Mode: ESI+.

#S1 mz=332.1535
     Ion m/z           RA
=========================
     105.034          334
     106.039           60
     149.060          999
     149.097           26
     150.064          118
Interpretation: Best ion formula, uncertain: C18H22NO5+. This ion alone may not settle the call. It comes off at 928 s.
Peaks: m/z 149.060 C9H9O2+ loss of C9H13NO3; m/z 105.034 C7H5O+

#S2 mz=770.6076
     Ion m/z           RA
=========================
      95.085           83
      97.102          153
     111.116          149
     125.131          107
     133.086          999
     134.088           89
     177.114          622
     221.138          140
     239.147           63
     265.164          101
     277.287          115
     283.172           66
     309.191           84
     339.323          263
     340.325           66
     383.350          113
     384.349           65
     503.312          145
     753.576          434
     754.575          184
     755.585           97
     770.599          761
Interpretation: Precursor loses NH3 to 753.576. Low-mass fragments fit 125.131 C9H17+, 111.116 C8H15+, 97.102 C7H13+. It comes off at 791 s.

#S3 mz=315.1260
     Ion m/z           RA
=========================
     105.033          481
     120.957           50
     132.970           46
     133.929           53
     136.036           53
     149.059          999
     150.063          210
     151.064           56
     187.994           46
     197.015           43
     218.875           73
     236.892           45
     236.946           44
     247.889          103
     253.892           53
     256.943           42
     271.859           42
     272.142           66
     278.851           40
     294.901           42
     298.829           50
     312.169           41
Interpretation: Likely Diethylene glycol dibenzoate, O=C(OCCOCCOC(=O)c1ccccc1)c1ccccc1 or a close isomer (C18H18O5, [M+H]+). It comes off at 899 s.
Peaks: m/z 149.059 C9H9O2+ loss of C9H10O3; m/z 105.033 C7H5O+
Structure candidates for C18H18O5 [M+H]+, most likely first: Diethylene glycol dibenzoate, O=C(OCCOCCOC(=O)c1ccccc1)c1ccccc1, p=0.42; not listed, p=0.58

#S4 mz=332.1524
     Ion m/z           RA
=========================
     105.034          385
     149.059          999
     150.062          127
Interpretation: Likely Diethylene glycol dibenzoate, O=C(OCCOCCOC(=O)c1ccccc1)c1ccccc1 or a close isomer (C18H18O5, [M+NH4]+). It comes off at 992 s.
Peaks: m/z 149.059 C9H9O2+ loss of C9H13NO3; m/z 105.034 C7H5O+
Structure candidates for C18H18O5 [M+NH4]+, most likely first: Diethylene glycol dibenzoate, O=C(OCCOCCOC(=O)c1ccccc1)c1ccccc1, p=0.49; not listed, p=0.51

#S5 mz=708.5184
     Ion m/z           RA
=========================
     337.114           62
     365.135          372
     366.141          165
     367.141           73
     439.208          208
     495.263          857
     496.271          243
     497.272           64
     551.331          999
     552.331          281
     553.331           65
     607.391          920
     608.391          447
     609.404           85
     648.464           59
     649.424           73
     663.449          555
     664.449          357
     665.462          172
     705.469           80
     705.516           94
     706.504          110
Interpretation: Ranked ion formulas (unconfirmed): C37H75NO9P+ (score 0.15, explains 94%). It comes off at 788 s.

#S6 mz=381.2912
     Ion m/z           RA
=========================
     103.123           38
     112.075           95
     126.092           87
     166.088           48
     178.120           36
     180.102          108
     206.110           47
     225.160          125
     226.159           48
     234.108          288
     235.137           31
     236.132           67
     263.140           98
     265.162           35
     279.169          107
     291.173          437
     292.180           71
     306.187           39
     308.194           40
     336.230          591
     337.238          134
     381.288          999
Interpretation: C20H37N4O3+; most likely C20H36N4O3 as [M+H]+. No structure assigned. It comes off at 861 s.
Peaks: m/z 381.288 C20H37N4O3+ (precursor); m/z 336.230 C18H30N3O3+ loss of C2H7N; m/z 308.194 C16H26N3O3+ loss of C4H11N; m/z 279.169 C15H23N2O3+ loss of C5H14N2; m/z 225.160 C12H21N2O2+ loss of C8H16N2O; m/z 180.102 C10H14NO2+; m/z 178.120 C6H16N3O3+; m/z 126.092 C7H12NO+; m/z 112.075 C6H10NO+; m/z 103.123 C5H15N2+

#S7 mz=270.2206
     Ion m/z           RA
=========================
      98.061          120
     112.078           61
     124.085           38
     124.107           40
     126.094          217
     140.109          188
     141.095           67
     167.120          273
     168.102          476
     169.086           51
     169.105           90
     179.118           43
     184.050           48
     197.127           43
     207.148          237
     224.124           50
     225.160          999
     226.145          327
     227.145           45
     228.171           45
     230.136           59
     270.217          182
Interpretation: Best ion formula, uncertain: C14H28N3O2+. This scan alone may not settle the call. It comes off at 827 s.
Peaks: m/z 270.217 C14H28N3O2+ (precursor); m/z 228.171 C11H22N3O2+ loss of C3H6; m/z 225.160 C12H21N2O2+ loss of C2H7N; m/z 207.148 C12H19N2O+ loss of C2H9NO; m/z 197.127 C10H17N2O2+ loss of C4H11N; m/z 168.102 C9H14NO2+ loss of C5H14N2; m/z 167.120 C9H15N2O+ loss of C5H13NO; m/z 140.109 C8H14NO+ loss of C6H14N2O; m/z 112.078 C6H10NO+ loss of C8H18N2O; m/z 98.061 C5H8NO+ loss of C9H20N2O

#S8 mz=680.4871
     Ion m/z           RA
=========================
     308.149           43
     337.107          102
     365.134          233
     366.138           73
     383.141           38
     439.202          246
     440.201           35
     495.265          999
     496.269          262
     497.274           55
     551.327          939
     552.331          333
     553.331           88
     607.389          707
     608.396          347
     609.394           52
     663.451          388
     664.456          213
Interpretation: Best ion formula, uncertain: C42H67NO4P+. It comes off at 787 s.
Peaks: m/z 664.456 C41H63NO4P+ loss of CH4; m/z 663.451 C42H64O4P+ loss of NH3; m/z 607.389 C38H56O4P+ loss of C4H11N; m/z 551.327 C34H48O4P+ loss of C8H19N; m/z 495.265 C30H40O4P+ loss of C12H27N; m/z 439.202 C26H32O4P+

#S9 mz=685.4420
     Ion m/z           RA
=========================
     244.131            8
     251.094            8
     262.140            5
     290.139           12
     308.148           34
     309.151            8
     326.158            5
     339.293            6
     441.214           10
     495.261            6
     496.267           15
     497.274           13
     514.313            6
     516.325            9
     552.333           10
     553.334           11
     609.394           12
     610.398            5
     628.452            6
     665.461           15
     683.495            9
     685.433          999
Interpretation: Best ion formula, uncertain: C42H63NaO4P+. This ion alone may not settle the call. It comes off at 787 s.

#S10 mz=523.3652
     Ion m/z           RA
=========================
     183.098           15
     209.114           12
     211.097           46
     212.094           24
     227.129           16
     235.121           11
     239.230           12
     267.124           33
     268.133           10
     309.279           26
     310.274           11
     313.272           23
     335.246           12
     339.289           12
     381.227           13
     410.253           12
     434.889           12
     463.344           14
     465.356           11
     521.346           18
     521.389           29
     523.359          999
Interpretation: Best ion formula, uncertain: C28H52NaO7+. It comes off at 766 s.
Peaks: m/z 523.359 C28H52NaO7+ (precursor); m/z 381.227 C19H34NaO6+ loss of C9H18O; m/z 335.246 C17H35O6+ loss of C11H17NaO; m/z 313.272 C19H37O3+; m/z 227.129 C12H19O4+; m/z 211.097 C11H15O4+; m/z 209.114 C10H18NaO3+; m/z 183.098 C8H16NaO3+

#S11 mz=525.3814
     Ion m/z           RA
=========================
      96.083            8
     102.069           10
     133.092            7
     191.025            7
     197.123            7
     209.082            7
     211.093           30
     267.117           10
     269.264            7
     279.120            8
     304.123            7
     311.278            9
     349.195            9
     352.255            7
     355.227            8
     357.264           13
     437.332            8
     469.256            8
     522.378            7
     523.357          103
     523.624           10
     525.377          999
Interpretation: Best ion formula, uncertain: C28H54NaO7+. This scan alone may not settle the call. It comes off at 761 s.

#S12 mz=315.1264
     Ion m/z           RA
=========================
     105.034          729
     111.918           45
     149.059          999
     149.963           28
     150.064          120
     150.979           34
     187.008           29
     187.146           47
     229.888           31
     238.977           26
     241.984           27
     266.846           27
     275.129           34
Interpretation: Likely Diethylene glycol dibenzoate, O=C(OCCOCCOC(=O)c1ccccc1)c1ccccc1 or a close isomer (C18H18O5, [M+H]+). It comes off at 1030 s.
Peaks: m/z 149.059 C9H9O2+ loss of C9H10O3; m/z 105.034 C7H5O+
Structure candidates for C18H18O5 [M+H]+, most likely first: Diethylene glycol dibenzoate, O=C(OCCOCCOC(=O)c1ccccc1)c1ccccc1, p=0.44; not listed, p=0.56

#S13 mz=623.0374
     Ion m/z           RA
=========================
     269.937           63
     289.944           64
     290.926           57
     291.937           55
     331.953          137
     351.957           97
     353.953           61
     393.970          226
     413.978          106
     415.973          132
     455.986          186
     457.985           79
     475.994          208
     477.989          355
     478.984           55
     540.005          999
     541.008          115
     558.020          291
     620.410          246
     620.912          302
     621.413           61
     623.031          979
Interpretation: Likely inorganic or metal-containing ion. This scan alone may not settle the call. It comes off at 866 s.

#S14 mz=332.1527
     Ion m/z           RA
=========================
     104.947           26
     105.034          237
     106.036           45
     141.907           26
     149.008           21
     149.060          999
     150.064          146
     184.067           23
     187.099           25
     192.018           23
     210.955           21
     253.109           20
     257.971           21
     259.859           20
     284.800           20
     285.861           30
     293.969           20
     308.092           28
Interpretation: [M+NH4]+ of C18H18O5; best candidate, uncertain: Diethylene glycol dibenzoate, O=C(OCCOCCOC(=O)c1ccccc1)c1ccccc1. This scan alone may not settle the call. It comes off at 895 s.
Peaks: m/z 149.060 C9H9O2+ loss of C9H13NO3; m/z 105.034 C7H5O+
Structure candidates for C18H18O5 [M+NH4]+, most likely first: Diethylene glycol dibenzoate, O=C(OCCOCCOC(=O)c1ccccc1)c1ccccc1, p=0.64; not listed, p=0.36

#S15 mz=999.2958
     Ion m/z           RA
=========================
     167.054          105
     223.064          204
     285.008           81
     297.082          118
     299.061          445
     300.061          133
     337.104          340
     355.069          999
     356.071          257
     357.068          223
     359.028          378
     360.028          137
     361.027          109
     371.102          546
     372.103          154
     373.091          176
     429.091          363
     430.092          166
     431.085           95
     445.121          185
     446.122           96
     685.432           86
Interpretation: Likely siloxane background ion. It comes off at 790 s.

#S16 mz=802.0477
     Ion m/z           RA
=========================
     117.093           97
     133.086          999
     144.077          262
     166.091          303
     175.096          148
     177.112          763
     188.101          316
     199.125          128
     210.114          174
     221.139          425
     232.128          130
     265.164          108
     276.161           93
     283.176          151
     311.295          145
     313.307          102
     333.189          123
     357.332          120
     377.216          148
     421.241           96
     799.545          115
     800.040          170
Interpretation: Low-mass fragments fit 117.093 C6H13O2+. It comes off at 817 s.

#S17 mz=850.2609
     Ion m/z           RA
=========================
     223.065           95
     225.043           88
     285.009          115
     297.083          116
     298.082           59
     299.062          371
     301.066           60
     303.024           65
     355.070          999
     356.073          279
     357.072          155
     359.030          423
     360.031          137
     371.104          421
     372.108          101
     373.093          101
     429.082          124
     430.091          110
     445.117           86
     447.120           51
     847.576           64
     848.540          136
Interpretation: Likely siloxane background ion. It comes off at 837 s.

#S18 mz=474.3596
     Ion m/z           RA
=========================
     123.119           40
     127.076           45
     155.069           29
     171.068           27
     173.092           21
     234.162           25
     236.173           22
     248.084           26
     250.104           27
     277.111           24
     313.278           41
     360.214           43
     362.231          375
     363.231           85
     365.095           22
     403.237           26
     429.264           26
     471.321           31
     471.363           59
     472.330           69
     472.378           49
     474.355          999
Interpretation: Best ion formula, uncertain: C29H48NO4+. It comes off at 768 s.
Peaks: m/z 474.355 C29H48NO4+ (precursor); m/z 362.231 C21H32NO4+ loss of C8H16; m/z 360.214 C21H30NO4+ loss of C8H18; m/z 155.069 C8H11O3+; m/z 127.076 C7H11O2+

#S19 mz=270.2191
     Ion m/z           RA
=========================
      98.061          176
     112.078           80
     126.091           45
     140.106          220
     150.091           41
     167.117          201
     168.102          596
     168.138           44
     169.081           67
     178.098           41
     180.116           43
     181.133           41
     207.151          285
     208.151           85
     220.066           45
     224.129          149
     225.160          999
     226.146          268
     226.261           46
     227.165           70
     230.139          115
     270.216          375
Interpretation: Best ion formula, uncertain: C14H28N3O2+. It comes off at 771 s.
Peaks: m/z 270.216 C14H28N3O2+ (precursor); m/z 225.160 C12H21N2O2+ loss of C2H7N; m/z 207.151 C12H19N2O+ loss of C2H9NO; m/z 181.133 C10H17N2O+ loss of C4H11NO; m/z 168.138 C10H18NO+ loss of C4H10N2O; m/z 168.102 C9H14NO2+ loss of C5H14N2; m/z 167.117 C9H15N2O+ loss of C5H13NO; m/z 140.106 C8H14NO+ loss of C6H14N2O; m/z 126.091 C7H12NO+ loss of C7H16N2O; m/z 98.061 C5H8NO+ loss of C9H20N2O

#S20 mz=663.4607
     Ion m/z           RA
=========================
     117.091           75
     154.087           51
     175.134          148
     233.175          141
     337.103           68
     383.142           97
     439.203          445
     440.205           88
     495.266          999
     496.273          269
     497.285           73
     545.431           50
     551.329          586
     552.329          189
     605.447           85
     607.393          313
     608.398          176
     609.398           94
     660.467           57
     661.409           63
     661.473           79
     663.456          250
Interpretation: Likely Tris(2,4-di-tert-butylphenyl)phosphate, CC(C)(C)c1ccc(OP(=O)(Oc2ccc(C(C)(C)C)cc2C(C)(C)C)Oc2ccc(C(C)(C)C)cc2C(C)(C)C)c(C(C)(C)C)c1 (C42H63O4P, [M+H]+). Class: Organic phosphoric acids and derivatives. It comes off at 786 s.
Peaks: m/z 663.456 C42H64O4P+ (precursor); m/z 607.393 C38H56O4P+ loss of C4H8; m/z 551.329 C34H48O4P+ loss of C8H16; m/z 497.285 C30H42O4P+ loss of C12H22; m/z 495.266 C30H40O4P+ loss of C12H24; m/z 439.203 C26H32O4P+; m/z 383.142 C22H24O4P+
Structure candidates for C42H63O4P [M+H]+, most likely first: Tris(2,4-di-tert-butylphenyl)phosphate, CC(C)(C)c1ccc(OP(=O)(Oc2ccc(C(C)(C)C)cc2C(C)(C)C)Oc2ccc(C(C)(C)C)cc2C(C)(C)C)c(C(C)(C)C)c1, p=0.80; not listed, p=0.20

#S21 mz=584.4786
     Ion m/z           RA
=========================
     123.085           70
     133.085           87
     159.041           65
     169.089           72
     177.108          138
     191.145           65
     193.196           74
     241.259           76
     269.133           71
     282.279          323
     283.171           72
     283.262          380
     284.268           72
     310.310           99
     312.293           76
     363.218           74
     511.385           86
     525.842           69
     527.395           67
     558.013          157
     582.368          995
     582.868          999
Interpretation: Best ion formula, uncertain: C30H66NO9+. This scan alone may not settle the call. Some main peaks are unassigned, so the spectrum may be mixed. It comes off at 754 s.

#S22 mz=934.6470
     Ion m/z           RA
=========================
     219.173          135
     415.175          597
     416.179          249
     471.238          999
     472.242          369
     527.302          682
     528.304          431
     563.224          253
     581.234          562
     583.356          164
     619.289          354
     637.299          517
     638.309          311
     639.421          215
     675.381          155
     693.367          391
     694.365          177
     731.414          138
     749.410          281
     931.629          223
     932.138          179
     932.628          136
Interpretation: [M+NH4]+ of C56H84O10; best candidate, uncertain: CC(C)(C)c1cc(CCC(=O)OCC(CO)(COC(=O)CCc2cc(C(C)(C)C)c(O)c(C(C)(C)C)c2)COC(=O)CCc2cc(C(C)(C)C)c(O)c(C(C)(C)C)c2)cc(C(C)(C)C)c1O. It comes off at 775 s.
Peaks: m/z 694.365 C39H52NO10+; m/z 693.367 C40H53O10+; m/z 639.421 C39H59O7+; m/z 637.299 C36H45O10+; m/z 581.234 C32H37O10+; m/z 527.302 C31H43O7+; m/z 471.238 C27H35O7+; m/z 415.175 C23H27O7+; m/z 219.173 C15H23O+

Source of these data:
Species named by the depositors: Colostethus panamansis
Acquired on: maXis
Study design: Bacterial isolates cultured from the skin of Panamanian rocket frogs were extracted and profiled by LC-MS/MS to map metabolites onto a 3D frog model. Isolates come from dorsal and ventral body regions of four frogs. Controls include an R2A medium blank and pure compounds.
Sample: extract: ethyl acetate; setting: ventral skin; medium: R2A broth
Project: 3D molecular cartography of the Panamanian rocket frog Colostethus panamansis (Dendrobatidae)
